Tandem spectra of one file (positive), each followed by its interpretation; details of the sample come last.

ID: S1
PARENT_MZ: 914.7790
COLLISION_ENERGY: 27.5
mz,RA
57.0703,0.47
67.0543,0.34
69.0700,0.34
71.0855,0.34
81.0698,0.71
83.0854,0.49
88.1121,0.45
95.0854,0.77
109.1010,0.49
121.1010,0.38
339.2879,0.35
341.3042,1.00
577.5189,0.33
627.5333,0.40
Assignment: Tentative composition C55H105NNaO7+. This ion alone may not settle the call. Confidence 0.73. Elutes at 1400 s.
Peak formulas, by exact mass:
  57.0703 = C4H9+
  67.0543 = C5H7+
  69.0700 = C5H9+
  71.0855 = C5H11+
  81.0698 = C6H9+
  83.0854 = C6H11+
  88.1121 = C5H14N+
  95.0854 = C7H11+
  109.1010 = C8H13+
  121.1010 = C9H13+
  339.2879 = C21H39O3+
  341.3042 = C21H41O3+
  577.5189 = C37H69O4+
  627.5333 = C39H72NaO4+

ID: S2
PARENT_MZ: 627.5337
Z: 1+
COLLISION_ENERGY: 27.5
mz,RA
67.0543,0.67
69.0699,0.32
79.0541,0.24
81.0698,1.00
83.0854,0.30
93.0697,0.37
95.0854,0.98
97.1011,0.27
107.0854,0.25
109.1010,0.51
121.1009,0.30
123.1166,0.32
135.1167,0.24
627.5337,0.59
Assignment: Tentative composition C41H71O4+. Confidence 0.87. Elutes at 1407 s.
Peak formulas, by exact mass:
  67.0543 = C5H7+
  69.0699 = C5H9+
  79.0541 = C6H7+
  81.0698 = C6H9+
  83.0854 = C6H11+
  93.0697 = C7H9+
  95.0854 = C7H11+
  97.1011 = C7H13+
  107.0854 = C8H11+
  109.1010 = C8H13+
  121.1009 = C9H13+
  123.1166 = C9H15+
  135.1167 = C10H15+
  627.5337 = C41H71O4+ (precursor)

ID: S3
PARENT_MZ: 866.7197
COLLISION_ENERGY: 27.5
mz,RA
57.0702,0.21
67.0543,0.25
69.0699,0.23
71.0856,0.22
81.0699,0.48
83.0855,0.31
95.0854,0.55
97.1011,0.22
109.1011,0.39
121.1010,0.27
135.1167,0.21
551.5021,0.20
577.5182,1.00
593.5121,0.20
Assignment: Ion C55H96NO6+, likely [M+NH4]+ of C55H92O6; structure open. Confidence 0.89. The spectrum may be mixed. Elutes at 1396 s.
Peak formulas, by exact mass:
  57.0702 = C4H9+
  67.0543 = C5H7+
  69.0699 = C5H9+
  71.0856 = C5H11+
  81.0699 = C6H9+
  83.0855 = C6H11+
  95.0854 = C7H11+
  97.1011 = C7H13+
  109.1011 = C8H13+
  121.1010 = C9H13+
  135.1167 = C10H15+
  551.5021 = C35H67O4+
  577.5182 = C37H69O4+
  593.5121 = C37H69O5+

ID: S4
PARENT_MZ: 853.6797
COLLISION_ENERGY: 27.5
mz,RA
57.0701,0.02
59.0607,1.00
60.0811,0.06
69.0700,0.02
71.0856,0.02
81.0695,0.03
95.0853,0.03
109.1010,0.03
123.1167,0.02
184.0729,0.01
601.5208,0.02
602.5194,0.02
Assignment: Low-mass fragments fit 60.0811 C3H10N+, 59.0607 C2H7N2+. Elutes at 1396 s.

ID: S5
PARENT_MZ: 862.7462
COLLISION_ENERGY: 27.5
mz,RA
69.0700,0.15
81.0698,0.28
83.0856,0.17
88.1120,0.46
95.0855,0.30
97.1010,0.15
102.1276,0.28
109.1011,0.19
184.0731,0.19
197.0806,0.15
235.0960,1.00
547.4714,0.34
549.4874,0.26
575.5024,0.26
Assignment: Low-mass fragments fit 109.1011 C8H13+, 102.1276 C6H16N+, 97.1010 C7H13+, 95.0855 C7H11+, 88.1120 C5H14N+, 83.0856 C6H11+, 81.0698 C6H9+, 69.0700 C5H9+. Elutes at 1404 s.

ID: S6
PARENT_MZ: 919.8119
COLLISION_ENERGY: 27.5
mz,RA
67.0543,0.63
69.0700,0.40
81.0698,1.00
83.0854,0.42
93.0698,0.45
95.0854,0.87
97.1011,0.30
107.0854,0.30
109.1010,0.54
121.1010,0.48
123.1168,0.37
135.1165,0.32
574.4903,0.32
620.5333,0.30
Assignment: Tentative composition C57H108NO7+. The spectrum may be mixed. Elutes at 1405 s.

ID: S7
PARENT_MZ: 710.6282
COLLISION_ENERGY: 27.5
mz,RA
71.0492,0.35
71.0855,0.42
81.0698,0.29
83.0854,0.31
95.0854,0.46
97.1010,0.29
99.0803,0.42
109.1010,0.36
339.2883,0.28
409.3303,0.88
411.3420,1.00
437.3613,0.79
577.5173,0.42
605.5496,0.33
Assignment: Ion formula C43H84NO6+; adduct and structure open. Likely class: Glycerolipids. Confidence 1.00. Elutes at 1398 s.
Peak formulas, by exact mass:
  71.0492 = C4H7O+
  71.0855 = C5H11+
  81.0698 = C6H9+
  83.0854 = C6H11+
  95.0854 = C7H11+
  97.1010 = C7H13+
  99.0803 = C6H11O+
  109.1010 = C8H13+
  339.2883 = C21H39O3+
  409.3303 = C25H45O4+
  437.3613 = C27H49O4+
  577.5173 = C37H69O4+
  605.5496 = C39H73O4+

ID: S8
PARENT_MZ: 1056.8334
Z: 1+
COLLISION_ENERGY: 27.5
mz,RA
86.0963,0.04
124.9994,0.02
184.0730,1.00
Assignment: Ion C64H115NO8P+, likely [M+H]+ of C64H114NO8P; structure open. Confidence 0.86. Elutes at 1400 s.
Peak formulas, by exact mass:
  86.0963 = C5H12N+

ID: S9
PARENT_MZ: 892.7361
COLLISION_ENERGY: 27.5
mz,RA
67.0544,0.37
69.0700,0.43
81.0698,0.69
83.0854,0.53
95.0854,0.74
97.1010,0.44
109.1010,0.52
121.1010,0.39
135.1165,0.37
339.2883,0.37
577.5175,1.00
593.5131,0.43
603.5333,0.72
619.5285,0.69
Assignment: Tentative composition C57H98NO6+. The spectrum may be mixed. Elutes at 1397 s.
Peak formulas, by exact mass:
  67.0544 = C5H7+
  69.0700 = C5H9+
  81.0698 = C6H9+
  83.0854 = C6H11+
  95.0854 = C7H11+
  97.1010 = C7H13+
  109.1010 = C8H13+
  121.1010 = C9H13+
  135.1165 = C10H15+
  339.2883 = C21H39O3+
  577.5175 = C37H69O4+
  593.5131 = C37H69O5+
  603.5333 = C39H71O4+
  619.5285 = C39H71O5+

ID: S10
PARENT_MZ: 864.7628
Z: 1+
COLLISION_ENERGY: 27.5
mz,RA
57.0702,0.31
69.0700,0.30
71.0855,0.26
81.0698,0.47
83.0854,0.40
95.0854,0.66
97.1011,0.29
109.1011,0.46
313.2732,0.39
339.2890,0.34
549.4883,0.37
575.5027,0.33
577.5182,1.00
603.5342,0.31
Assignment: Ion C53H102NO7+, likely [M+NH4]+ of C53H98O7; structure open. Confidence 0.89. Elutes at 1402 s.
Peak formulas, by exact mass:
  57.0702 = C4H9+
  69.0700 = C5H9+
  71.0855 = C5H11+
  81.0698 = C6H9+
  83.0854 = C6H11+
  95.0854 = C7H11+
  97.1011 = C7H13+
  109.1011 = C8H13+
  313.2732 = C19H37O3+
  339.2890 = C21H39O3+
  549.4883 = C35H65O4+
  575.5027 = C37H67O4+
  577.5182 = C37H69O4+
  603.5342 = C39H71O4+

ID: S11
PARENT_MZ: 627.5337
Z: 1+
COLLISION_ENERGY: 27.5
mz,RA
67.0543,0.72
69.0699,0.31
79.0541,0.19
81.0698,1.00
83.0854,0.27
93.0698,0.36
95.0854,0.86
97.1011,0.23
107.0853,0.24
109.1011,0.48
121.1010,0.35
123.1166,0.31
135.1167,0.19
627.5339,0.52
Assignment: Tentative composition C41H71O4+. Likely class: Glycerolipids. Confidence 0.87. Elutes at 1397 s.
Peak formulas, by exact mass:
  67.0543 = C5H7+
  69.0699 = C5H9+
  79.0541 = C6H7+
  81.0698 = C6H9+
  83.0854 = C6H11+
  93.0698 = C7H9+
  95.0854 = C7H11+
  97.1011 = C7H13+
  107.0853 = C8H11+
  109.1011 = C8H13+
  121.1010 = C9H13+
  123.1166 = C9H15+
  135.1167 = C10H15+
  627.5339 = C41H71O4+ (precursor)

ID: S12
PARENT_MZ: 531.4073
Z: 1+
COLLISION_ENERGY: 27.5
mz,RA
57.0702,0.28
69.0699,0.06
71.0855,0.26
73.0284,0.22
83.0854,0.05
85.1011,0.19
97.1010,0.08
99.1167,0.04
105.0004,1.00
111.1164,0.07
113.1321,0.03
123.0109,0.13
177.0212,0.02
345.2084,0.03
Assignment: Likely CCCCCCCCCCCCOC(=O)CCSCCC(=O)OCCCCCCC(O)CCCCC or a close isomer (C30H58O5S, [M+H]+). Confidence 0.86. Elutes at 1404 s.
Peak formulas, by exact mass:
  57.0702 = C4H9+
  69.0699 = C5H9+
  71.0855 = C5H11+
  73.0284 = C3H5O2+
  83.0854 = C6H11+
  85.1011 = C6H13+
  97.1010 = C7H13+
  99.1167 = C7H15+
  105.0004 = C3H5O2S+
  111.1164 = C8H15+
  123.0109 = C3H7O3S+
Ranked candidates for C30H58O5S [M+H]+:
  Didodecyl 3,3'-sulphinylbispropionate, CCCCCCCCCCCCOC(=O)CC[S+]([O-])CCC(=O)OCCCCCCCCCCCC 30%
  CCCCCCCCCCCCOC(=O)CCSCCC(=O)OCCCCCCC(O)CCCCC 5%
  CCCCCCCCCCCCOC(=O)CCSCC(O)C(=O)OCCCCCCCCCCCC 4%
  CC(C)CCCCCCCCCOC(=O)CC[S+]([O-])CCC(=O)OCCCCCCCCCC(C)C (in silico) 3%
  CCCCCCCCCCCCOC(=O)CCSCCC(=O)OCCCCCCCCCCCCO (in silico) 3%
  something else 55%

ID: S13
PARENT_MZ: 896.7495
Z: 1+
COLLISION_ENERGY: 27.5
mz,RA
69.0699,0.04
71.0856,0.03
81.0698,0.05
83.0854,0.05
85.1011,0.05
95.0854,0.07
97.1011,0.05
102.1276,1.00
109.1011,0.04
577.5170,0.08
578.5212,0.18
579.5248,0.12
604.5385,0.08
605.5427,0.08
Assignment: Low-mass fragments fit 102.1276 C6H16N+, 95.0854 C7H11+, 81.0698 C6H9+. Elutes at 1396 s.

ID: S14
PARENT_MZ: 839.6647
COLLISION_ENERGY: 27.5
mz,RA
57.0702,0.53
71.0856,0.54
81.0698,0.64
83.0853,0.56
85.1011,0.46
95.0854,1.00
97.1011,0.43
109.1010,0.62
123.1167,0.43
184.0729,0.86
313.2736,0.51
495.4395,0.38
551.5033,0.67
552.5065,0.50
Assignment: Low-mass fragments fit 123.1167 C9H15+, 109.1010 C8H13+, 97.1011 C7H13+, 95.0854 C7H11+, 85.1011 C6H13+, 83.0853 C6H11+, 81.0698 C6H9+, 71.0856 C5H11+, 57.0702 C4H9+. Elutes at 1405 s.

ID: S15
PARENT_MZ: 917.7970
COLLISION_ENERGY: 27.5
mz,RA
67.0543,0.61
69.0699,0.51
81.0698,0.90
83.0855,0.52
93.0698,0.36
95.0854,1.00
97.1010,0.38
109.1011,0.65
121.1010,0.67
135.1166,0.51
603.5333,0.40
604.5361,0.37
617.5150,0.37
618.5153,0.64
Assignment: Tentative composition C57H106NO7+. Elutes at 1396 s.

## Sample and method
MS platform: Thermo Q Exactive Orbitrap
Study design: Heart lipidomics of wild type and CHCHD10 S55L heterozygous knock-in mice fed a control or high fat diet from in utero until 75 days. The study tests how high fat diet alters the heart lipid profile in mutant versus wild type mice.
Run type: pooled QC
Method: positive mode
Sample metadata: sample source: Heart; genotype: WT; material: Heart
Title: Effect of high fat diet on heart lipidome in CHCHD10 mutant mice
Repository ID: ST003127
